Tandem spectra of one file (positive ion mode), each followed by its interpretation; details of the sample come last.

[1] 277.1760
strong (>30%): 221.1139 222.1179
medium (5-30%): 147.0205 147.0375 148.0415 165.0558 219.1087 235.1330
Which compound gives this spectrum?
Best ion formula, uncertain: C15H26NaO3+. Observed at 5.6 min.

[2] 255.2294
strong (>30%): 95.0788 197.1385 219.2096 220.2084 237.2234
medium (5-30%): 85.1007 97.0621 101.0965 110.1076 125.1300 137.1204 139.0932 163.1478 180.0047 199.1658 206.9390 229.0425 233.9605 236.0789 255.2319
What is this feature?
Ion formula C16H31O2+; adduct and structure open. A better scan would help confirm this. Some main peaks are unassigned, so the spectrum may be mixed. Observed at 5.7 min.

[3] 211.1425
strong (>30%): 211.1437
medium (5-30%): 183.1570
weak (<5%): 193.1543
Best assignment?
Ion formula C11H19N2O2+; adduct and structure open. A better scan would help confirm this. Observed at 5.9 min.

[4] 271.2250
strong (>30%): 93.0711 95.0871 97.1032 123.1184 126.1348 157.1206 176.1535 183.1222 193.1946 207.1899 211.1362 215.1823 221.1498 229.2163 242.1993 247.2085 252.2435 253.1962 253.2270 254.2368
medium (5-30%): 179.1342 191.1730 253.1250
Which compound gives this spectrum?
Best ion formula, uncertain: C16H31O3+. A better scan would help confirm this. Observed at 5.9 min.

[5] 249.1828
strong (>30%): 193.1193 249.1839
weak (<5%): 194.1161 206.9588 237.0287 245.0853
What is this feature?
Ion formula C16H25O2+; adduct and structure open. A better scan would help confirm this. Observed at 6.0 min.

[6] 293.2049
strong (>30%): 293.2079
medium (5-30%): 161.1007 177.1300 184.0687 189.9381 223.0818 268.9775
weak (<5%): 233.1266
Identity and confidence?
Best ion formula, uncertain: C16H30NaO3+. Another ion of the same compound would help confirm this. Observed at 6.0 min.

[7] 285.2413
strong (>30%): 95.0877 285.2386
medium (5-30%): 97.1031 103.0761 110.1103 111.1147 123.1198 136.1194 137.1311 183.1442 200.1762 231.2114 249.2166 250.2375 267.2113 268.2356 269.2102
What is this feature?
Best ion formula, uncertain: C17H33O3+. A better scan would help confirm this. Observed at 6.2 min.

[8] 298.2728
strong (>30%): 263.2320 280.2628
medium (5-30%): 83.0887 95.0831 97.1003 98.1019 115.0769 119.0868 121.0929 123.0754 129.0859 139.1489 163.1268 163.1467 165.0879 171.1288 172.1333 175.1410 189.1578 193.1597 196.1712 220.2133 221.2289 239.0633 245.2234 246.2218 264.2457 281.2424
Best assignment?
Ion formula C18H36NO2+; adduct and structure open. Observed at 6.2 min.

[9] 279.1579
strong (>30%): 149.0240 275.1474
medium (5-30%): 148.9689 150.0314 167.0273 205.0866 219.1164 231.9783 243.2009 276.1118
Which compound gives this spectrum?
Tentatively Dibutyl phthalate, CCCCOC(=O)c1ccccc1C(=O)OCCCC or a related isomer (C16H22O4, [M+H]+). Observed at 6.3 min.

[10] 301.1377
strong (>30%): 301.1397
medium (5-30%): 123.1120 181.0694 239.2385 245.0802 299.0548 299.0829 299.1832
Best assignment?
Ion formula C16H22NaO4+; adduct and structure open. Another ion of the same compound would help confirm this. Observed at 6.3 min.

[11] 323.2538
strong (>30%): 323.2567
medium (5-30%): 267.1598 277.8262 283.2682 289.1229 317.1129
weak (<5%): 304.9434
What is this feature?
Best ion formula, uncertain: C20H35O3+. A better scan would help confirm this. Observed at 6.4 min.

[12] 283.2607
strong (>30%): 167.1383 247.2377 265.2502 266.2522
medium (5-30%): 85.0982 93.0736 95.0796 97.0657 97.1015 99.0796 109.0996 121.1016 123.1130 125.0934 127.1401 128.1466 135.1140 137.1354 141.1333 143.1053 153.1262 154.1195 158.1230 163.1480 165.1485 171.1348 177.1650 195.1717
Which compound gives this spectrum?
Ion formula C18H35O2+; adduct and structure open. A better scan would help confirm this. Observed at 6.4 min.

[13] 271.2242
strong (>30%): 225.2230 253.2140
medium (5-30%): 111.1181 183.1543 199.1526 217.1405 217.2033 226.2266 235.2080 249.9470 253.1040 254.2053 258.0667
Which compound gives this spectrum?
Best ion formula, uncertain: C16H31O3+. A better scan would help confirm this. (p = 0.74). Observed at 6.5 min.
Peaks:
  m/z 253.2140 C16H29O2+
  m/z 235.2080 C16H27O+
  m/z 225.2230 C15H29O+
  m/z 111.1181 C8H15+

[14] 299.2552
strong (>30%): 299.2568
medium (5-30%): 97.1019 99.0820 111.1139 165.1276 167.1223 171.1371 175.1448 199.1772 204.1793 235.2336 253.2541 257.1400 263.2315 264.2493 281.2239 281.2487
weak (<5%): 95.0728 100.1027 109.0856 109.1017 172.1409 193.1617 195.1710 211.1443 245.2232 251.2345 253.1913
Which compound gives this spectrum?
Ion formula C18H35O3+; adduct and structure open. A better scan would help confirm this. Observed at 6.6 min.

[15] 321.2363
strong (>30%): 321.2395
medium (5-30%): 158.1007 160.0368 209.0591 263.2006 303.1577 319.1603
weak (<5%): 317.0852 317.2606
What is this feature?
Best ion formula, uncertain: C18H34NaO3+. Another ion of the same compound would help confirm this. Observed at 6.7 min.

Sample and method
Instrument: maXis
Run type: blank
Dataset: Staphylococcus healthy skin isolates
